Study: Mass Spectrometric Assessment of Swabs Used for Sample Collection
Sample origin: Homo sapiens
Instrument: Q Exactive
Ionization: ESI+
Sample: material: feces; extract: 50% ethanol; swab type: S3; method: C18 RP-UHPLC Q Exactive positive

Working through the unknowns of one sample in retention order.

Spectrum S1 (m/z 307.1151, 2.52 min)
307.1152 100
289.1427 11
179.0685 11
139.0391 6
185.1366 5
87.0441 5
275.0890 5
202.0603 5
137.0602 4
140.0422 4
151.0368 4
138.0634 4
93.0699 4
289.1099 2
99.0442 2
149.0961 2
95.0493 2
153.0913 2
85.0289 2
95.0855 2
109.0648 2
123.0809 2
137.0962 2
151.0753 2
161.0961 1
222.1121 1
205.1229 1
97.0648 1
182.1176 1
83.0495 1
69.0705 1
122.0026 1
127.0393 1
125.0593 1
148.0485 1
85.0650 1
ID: Ion C14H20NaO6+, likely [M+Na]+ of C14H20O6; structure open. (p = 0.89).
Peaks: 307.1152 precursor; 275.0890 C13H16NaO5+ loss of CH4O; 205.1229 C13H17O2+; 202.0603 C10H11NaO3+•; 179.0685 C8H12NaO3+; 161.0961 C11H13O+; 153.0913 C9H13O2+; 151.0753 C9H11O2+; 151.0368 C6H8NaO3+; 149.0961 C10H13O+; 139.0391 C7H7O3+; 137.0962 C9H13O+; 137.0602 C8H9O2+; 127.0393 C6H7O3+; 125.0593 C7H9O2+; 123.0809 C8H11O+; 109.0648 C7H9O+; 99.0442 C5H7O2+; 97.0648 C6H9O+; 95.0855 C7H11+; 95.0493 C6H7O+; 93.0699 C7H9+; 87.0441 C4H7O2+; 85.0650 C5H9O+; 85.0289 C4H5O2+; 83.0495 C5H7O+; 69.0705 C5H9+

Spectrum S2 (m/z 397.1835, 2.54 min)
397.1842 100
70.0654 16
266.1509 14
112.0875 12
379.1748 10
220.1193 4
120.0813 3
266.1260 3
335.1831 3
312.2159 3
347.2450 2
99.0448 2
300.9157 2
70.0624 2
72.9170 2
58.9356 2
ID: Neutral losses: H2O to 379.1748. Small ions: 120.0813 C8H10N+, 99.0448 C5H7O2+, 70.0654 C4H8N+. Often a marker: 120.0813 (phenylalanine immonium), 70.0654 (proline immonium); isomers are possible.

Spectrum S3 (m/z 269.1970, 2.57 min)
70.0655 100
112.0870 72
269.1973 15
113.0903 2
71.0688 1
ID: Best ion formula, uncertain: C13H25N4O2+. (p = 0.71).
Peaks: 269.1973 precursor; 112.0870 C5H10N3+; 70.0655 C4H8N+

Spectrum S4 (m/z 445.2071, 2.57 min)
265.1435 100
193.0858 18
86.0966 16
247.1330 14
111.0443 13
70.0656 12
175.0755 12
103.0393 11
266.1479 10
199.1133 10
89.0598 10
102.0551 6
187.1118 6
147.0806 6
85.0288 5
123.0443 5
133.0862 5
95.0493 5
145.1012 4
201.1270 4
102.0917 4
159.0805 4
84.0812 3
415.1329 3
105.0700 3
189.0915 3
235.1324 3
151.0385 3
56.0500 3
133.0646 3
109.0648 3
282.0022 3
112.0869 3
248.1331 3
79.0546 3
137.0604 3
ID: Neutral losses: C6H12O6 to 265.1435. Small ions: 111.0443 C6H7O2+, 103.0393 C4H7O3+, 102.0551 C4H8NO2+, 89.0598 C4H9O2+, 86.0966 C5H12N+, 85.0288 C4H5O2+, 70.0656 C4H8N+. Often a marker: 86.0966 (leucine or isoleucine immonium); isomers are possible.

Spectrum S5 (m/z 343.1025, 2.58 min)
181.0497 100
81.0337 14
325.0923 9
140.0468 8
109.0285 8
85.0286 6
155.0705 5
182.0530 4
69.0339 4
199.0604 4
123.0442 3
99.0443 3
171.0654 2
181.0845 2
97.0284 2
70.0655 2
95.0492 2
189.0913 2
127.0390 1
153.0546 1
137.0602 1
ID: Tentatively COc1cc(C(=O)OCC2OC(O)C(O)C(O)C2O)cc(OC)c1O or a related isomer (C15H20O10, [M+H-H2O]+). Likely class: Tannins. (p = 0.52).
Peaks: 325.0923 C15H17O8+ loss of H2O; 181.0497 C9H9O4+; 155.0705 C8H11O3+; 109.0285 C6H5O2+; 85.0286 C4H5O2+; 81.0337 C5H5O+
Possible structures for C15H20O10 [M+H-H2O]+ (probability): COc1cc(C(=O)OCC2OC(O)C(O)C(O)C2O)cc(OC)c1O 0.41; Benzoic acid + 1O, 2MeO, O-Hex, COc1cc(C(=O)OC2OC(CO)C(O)C(O)C2O)cc(OC)c1O 0.05; other 0.54

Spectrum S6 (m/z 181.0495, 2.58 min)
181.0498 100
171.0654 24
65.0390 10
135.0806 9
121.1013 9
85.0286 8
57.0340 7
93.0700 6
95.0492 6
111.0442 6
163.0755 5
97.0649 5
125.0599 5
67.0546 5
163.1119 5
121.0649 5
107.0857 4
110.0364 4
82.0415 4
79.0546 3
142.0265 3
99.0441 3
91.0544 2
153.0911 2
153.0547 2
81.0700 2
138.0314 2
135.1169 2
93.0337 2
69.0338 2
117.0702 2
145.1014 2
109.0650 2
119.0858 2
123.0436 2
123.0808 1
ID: The ion is C9H9O4+. May be an in-source fragment. (p = 1.00).
Peaks: 181.0498 precursor; 153.0547 C8H9O3+ loss of CO; 142.0265 C6H6O4+•; 138.0314 C7H6O3+•; 125.0599 C7H9O2+ loss of C2O2; 123.0436 C7H7O2+ loss of C2H2O2; 111.0442 C6H7O2+ loss of C3H2O2; 110.0364 C6H6O2+•; 109.0650 C7H9O+ loss of C2O3; 99.0441 C5H7O2+ loss of C4H2O2; 97.0649 C6H9O+ loss of C3O3; 95.0492 C6H7O+ loss of C3H2O3; 93.0700 C7H9+ loss of C2O4; 93.0337 C6H5O+ loss of C3H4O3; 91.0544 C7H7+ loss of C2H2O4; 85.0286 C4H5O2+ loss of C5H4O2; 81.0700 C6H9+ loss of C3O4; 79.0546 C6H7+; 69.0338 C4H5O+; 67.0546 C5H7+; 65.0390 C5H5+; 57.0340 C3H5O+

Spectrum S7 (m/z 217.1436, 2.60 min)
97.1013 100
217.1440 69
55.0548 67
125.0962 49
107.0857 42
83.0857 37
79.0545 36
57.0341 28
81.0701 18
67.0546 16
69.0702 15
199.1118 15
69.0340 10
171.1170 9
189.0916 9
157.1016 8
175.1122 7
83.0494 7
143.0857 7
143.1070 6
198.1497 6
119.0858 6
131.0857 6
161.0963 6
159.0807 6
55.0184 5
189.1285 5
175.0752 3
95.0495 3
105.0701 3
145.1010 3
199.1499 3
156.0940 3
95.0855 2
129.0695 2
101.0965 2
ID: Tentatively the lipid MG 8:0;O (C11H22O5, [M+H-H2O]+). (p = 0.76).
Peaks: 217.1440 precursor; 143.1070 C8H15O2+ loss of C3H6O2; 131.0857 C10H11+ loss of CH10O4; 125.0962 C8H13O+ loss of C3H8O3; 119.0858 C9H11+ loss of C2H10O4; 107.0857 C8H11+; 97.1013 C7H13+; 83.0857 C6H11+; 83.0494 C5H7O+; 81.0701 C6H9+; 79.0545 C6H7+; 69.0702 C5H9+; 69.0340 C4H5O+; 67.0546 C5H7+; 57.0341 C3H5O+; 55.0548 C4H7+; 55.0184 C3H3O+

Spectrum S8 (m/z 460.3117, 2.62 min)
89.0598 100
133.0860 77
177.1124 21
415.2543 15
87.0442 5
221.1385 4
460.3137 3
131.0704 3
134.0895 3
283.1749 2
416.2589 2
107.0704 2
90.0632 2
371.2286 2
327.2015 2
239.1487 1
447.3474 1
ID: [M+NH4]+ of C20H42O10; best candidate, uncertain: PEG-10EO, CCOCCOCCOCCOCCOCCOCCOCCOCCOCCO. Likely class: Organooxygen compounds. (p = 0.55).
Peaks: 460.3137 precursor; 415.2543 C18H39O10+ loss of C2H7N; 177.1124 C8H17O4+; 133.0860 C6H13O3+; 89.0598 C4H9O2+; 87.0442 C4H7O2+
Possible structures for C20H42O10 [M+NH4]+ (probability): PEG-10EO, CCOCCOCCOCCOCCOCCOCCOCCOCCOCCO 0.55; other 0.45

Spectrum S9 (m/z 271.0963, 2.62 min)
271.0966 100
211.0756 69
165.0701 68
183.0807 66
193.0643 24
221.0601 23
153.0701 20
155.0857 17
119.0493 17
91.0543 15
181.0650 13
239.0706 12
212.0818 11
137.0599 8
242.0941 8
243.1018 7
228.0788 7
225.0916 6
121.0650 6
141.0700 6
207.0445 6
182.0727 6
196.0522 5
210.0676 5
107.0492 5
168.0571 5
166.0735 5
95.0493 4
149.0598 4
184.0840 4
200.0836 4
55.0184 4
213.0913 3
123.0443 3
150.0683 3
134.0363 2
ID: Tentatively COc1cc(C=Cc2ccc(O)c(C=O)c2)ccc1O or a related isomer (C16H14O4, [M+H]+). Likely class: Stilbenes. (p = 0.50).
Peaks: 271.0966 precursor; 243.1018 C15H15O3+ loss of CO; 242.0941 C15H14O3+•; 239.0706 C15H11O3+ loss of CH4O; 228.0788 C14H12O3+•; 225.0916 C15H13O2+ loss of CH2O2; 221.0601 C15H9O2+ loss of CH6O2; 213.0913 C14H13O2+ loss of C2H2O2; 211.0756 C14H11O2+ loss of C2H4O2; 193.0643 C14H9O+ loss of C2H6O3; 183.0807 C13H11O+ loss of C3H4O3; 181.0650 C13H9O+ loss of C3H6O3; 165.0701 C13H9+; 155.0857 C12H11+; 153.0701 C12H9+; 149.0598 C9H9O2+; 141.0700 C11H9+; 137.0599 C8H9O2+; 123.0443 C7H7O2+; 121.0650 C8H9O+; 119.0493 C8H7O+; 107.0492 C7H7O+; 95.0493 C6H7O+; 91.0543 C7H7+; 55.0184 C3H3O+
Possible structures for C16H14O4 [M+H]+ (probability): COc1cc(C=Cc2ccc(O)c(C=O)c2)ccc1O 0.12; COc1cc(C=Cc2ccc(O)cc2)cc(C=O)c1O (in silico) 0.05; other 0.83

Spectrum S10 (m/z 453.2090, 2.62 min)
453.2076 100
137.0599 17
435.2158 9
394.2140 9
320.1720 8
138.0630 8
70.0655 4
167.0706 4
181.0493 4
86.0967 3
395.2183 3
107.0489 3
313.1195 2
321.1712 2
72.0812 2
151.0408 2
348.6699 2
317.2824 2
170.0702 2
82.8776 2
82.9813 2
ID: Small ions: 86.0967 C5H12N+, 72.0812 C4H10N+, 70.0655 C4H8N+. Often a marker: 86.0967 (leucine or isoleucine immonium), 70.0655 (proline immonium); isomers are possible.

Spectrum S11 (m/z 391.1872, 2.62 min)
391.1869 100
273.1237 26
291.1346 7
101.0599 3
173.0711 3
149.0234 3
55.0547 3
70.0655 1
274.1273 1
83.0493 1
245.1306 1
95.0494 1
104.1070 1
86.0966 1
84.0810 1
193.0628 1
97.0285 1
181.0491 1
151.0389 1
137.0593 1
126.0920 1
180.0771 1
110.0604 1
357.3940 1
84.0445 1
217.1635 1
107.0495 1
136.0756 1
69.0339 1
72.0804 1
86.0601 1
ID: Small ions: 101.0599 C5H9O2+, 83.0493 C5H7O+, 70.0655 C4H8N+, 55.0547 C4H7+.

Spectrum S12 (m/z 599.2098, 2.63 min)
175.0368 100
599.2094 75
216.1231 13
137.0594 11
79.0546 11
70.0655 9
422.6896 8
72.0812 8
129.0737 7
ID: Small ions: 79.0546 C6H7+, 72.0812 C4H10N+, 70.0655 C4H8N+.

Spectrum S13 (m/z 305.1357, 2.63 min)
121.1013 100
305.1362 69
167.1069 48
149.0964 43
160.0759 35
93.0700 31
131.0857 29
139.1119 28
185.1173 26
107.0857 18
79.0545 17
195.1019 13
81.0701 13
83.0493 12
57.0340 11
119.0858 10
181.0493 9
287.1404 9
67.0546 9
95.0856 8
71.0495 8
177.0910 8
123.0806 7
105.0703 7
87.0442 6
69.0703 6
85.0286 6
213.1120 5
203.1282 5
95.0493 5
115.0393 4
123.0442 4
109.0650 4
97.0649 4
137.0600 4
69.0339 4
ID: Formula candidates: C12H21N2O7+ (97% of fragment height). Small ions: 149.0964 C10H13O+, 139.1119 C9H15O+, 131.0857 C10H11+, 123.0806 C8H11O+, 121.1013 C9H13+, 119.0858 C9H11+, 107.0857 C8H11+, 105.0703 C8H9+, 95.0856 C7H11+, 93.0700 C7H9+, 87.0442 C4H7O2+, 85.0286 C4H5O2+, 83.0493 C5H7O+, 81.0701 C6H9+, 79.0545 C6H7+, 71.0495 C4H7O+, 69.0703 C5H9+, 67.0546 C5H7+, 57.0340 C3H5O+.

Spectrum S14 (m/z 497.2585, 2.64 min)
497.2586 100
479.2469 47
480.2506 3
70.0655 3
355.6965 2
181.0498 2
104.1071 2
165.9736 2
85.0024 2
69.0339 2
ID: Best ion formula, uncertain: C20H42NaO12+. This ion alone may not settle the call. (p = 0.73).
Peaks: 497.2586 precursor; 479.2469 C20H40NaO11+ loss of H2O; 181.0498 C9H9O4+; 69.0339 C4H5O+

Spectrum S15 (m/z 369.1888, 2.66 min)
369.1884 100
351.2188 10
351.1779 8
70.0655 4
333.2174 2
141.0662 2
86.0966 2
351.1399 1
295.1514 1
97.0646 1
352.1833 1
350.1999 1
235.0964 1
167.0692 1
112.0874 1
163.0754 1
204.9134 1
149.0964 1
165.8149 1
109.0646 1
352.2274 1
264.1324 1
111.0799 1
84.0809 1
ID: Neutral losses: H2O to 351.1779. Small ions: 149.0964 C10H13O+, 141.0662 C6H9N2O2+, 86.0966 C5H12N+, 70.0655 C4H8N+. Often a marker: 86.0966 (leucine or isoleucine immonium), 70.0655 (proline immonium); isomers are possible.

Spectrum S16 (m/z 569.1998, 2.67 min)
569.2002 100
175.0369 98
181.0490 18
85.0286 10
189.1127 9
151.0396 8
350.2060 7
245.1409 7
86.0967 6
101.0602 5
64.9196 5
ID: Ion C28H34NaO11+, likely [M+Na]+ of C28H34O11; structure open. A better scan would help confirm this. (p = 0.72).
Peaks: 569.2002 precursor; 189.1127 C9H17O4+; 181.0490 C9H9O4+; 175.0369 C8H8NaO3+; 151.0396 C8H7O3+; 101.0602 C5H9O2+; 85.0286 C4H5O2+
